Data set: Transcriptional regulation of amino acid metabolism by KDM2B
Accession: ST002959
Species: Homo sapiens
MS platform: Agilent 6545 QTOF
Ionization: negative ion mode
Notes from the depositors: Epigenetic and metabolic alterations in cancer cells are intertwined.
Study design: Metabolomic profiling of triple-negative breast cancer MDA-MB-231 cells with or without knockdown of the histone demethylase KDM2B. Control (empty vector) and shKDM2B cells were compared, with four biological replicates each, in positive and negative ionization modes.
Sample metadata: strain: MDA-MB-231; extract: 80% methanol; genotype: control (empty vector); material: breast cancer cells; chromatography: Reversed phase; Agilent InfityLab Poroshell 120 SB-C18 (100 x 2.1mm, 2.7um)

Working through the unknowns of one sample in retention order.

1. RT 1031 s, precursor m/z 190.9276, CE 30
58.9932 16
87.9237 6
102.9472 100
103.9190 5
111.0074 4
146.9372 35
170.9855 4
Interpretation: Likely inorganic or metal-containing ion. Estimated probability 0.80.

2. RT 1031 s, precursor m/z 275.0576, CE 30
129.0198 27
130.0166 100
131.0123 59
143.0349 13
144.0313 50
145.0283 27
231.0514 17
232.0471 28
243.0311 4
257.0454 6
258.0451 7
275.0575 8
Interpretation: Likely nickel adduct ion: NiC12H15N3O-. Estimated probability 0.51.

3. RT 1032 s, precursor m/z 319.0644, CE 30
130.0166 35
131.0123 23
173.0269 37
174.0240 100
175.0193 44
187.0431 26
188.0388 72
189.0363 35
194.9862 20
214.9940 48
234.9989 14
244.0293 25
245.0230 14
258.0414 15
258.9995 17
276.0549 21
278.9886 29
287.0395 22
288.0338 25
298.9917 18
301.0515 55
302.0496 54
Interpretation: Losses from the precursor: H2O to 301.0515, C2H5NO2 to 244.0293.

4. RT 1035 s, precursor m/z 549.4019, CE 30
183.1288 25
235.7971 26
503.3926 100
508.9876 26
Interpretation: Best ion formula, uncertain: C30H53N4O5-. Estimated probability 0.53.
Structure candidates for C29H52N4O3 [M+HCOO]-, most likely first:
- CC(CCC(=O)NCCCCNC(=N)N)C1CCC2C3CC(O)C4CC(O)CCC4(C)C3CCC12C (in silico) 0.10
- something else 0.90
Annotated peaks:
- 503.3926: C29H51N4O3- (CH2O2 lost)

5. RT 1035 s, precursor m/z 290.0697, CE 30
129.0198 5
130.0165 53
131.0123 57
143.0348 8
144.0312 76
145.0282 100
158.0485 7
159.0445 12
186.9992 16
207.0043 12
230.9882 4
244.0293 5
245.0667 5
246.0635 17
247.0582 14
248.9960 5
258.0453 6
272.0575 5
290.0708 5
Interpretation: Formula candidates: C14H13ClN3O2- (56% of fragment height). If right, neutral C14H14ClN3O2, [M-H]-. Assuming C14H13ClN3O2-: fragments: 272.0575 C14H11ClN3O-, 159.0445 C10H7O2-, 158.0485 C6H9ClN3-, 145.0282 C9H5O2-, 130.0165 C4H5ClN3-.

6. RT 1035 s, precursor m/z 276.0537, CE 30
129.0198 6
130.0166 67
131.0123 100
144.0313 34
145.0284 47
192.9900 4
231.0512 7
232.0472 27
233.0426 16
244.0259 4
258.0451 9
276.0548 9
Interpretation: Formula candidates: C13H11ClN3O2- (56% of fragment height).

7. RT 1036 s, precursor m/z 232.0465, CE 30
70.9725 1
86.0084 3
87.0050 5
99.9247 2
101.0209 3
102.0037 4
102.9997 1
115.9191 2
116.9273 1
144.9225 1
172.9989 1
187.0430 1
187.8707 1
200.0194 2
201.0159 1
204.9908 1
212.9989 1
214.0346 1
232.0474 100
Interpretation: Losses from the precursor: H2O to 214.0346, CH4O to 200.0194.

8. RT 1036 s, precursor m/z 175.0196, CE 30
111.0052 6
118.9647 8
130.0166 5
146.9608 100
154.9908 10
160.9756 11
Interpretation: Likely inorganic or metal-containing ion. Estimated probability 0.80.

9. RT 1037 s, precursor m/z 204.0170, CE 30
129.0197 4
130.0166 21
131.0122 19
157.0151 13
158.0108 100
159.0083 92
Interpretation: Losses from the precursor: CH2O2 to 158.0108, C2H2O3 to 130.0166.

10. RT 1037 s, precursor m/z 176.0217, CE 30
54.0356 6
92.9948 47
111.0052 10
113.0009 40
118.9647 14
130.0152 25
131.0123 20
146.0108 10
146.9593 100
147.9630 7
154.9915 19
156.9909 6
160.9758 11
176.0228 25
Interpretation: Losses from the precursor: CH2O to 146.0108, CH2O2 to 130.0152.

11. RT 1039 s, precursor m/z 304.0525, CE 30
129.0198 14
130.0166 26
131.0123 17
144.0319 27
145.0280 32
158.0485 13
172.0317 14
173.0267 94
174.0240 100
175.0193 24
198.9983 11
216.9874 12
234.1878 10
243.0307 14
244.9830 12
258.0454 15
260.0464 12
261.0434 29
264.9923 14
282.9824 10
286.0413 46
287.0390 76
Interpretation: Losses from the precursor: CH2O2 to 258.0454.

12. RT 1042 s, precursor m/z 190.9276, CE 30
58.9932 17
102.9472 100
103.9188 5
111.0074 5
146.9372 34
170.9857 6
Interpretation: Likely inorganic or metal-containing ion. Estimated probability 0.80.

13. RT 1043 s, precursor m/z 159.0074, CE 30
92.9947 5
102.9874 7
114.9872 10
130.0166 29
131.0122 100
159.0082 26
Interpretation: Likely formula C9H4O3 ([M-H]-, ion C9H3O3-). Estimated probability 0.84.

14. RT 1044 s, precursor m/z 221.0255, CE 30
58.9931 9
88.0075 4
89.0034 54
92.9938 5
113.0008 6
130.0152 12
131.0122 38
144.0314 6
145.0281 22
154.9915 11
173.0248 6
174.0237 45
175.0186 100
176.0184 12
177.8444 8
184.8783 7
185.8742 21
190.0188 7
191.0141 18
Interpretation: Losses from the precursor: CH2O to 191.0141, CH2O2 to 175.0186.

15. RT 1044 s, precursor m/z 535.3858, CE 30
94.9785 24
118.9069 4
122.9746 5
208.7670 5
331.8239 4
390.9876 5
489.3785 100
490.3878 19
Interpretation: Formula candidates: C29H51N4O5- (31% of fragment height).

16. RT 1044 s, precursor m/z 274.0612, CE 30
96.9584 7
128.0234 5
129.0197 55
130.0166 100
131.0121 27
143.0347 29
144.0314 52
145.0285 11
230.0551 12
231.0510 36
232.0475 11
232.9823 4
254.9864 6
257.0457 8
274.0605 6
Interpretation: Unknown.

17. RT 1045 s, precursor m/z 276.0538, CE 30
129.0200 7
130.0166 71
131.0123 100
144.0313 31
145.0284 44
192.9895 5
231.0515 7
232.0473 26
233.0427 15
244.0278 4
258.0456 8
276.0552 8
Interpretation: Formula candidates: C13H11ClN3O2- (49% of fragment height).

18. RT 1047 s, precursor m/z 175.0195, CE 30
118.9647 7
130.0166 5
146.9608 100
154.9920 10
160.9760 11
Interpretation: Likely inorganic or metal-containing ion. Estimated probability 0.80.

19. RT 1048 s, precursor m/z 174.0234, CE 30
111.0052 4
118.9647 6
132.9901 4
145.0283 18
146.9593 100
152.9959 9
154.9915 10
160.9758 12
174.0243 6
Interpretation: Likely inorganic or metal-containing ion. Estimated probability 0.80.

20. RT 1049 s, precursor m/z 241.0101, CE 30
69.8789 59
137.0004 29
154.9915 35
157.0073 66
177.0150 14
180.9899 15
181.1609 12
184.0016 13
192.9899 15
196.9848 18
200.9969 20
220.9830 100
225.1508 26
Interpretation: Best ion formula, uncertain: C6H4F7O2-.

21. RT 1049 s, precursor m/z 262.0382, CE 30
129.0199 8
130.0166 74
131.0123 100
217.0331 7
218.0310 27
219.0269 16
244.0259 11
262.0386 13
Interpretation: Likely metal adduct ion. Estimated probability 0.60.

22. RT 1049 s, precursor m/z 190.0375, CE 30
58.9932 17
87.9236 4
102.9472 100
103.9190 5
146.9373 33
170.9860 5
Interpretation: Likely inorganic or metal-containing ion. Estimated probability 0.80.
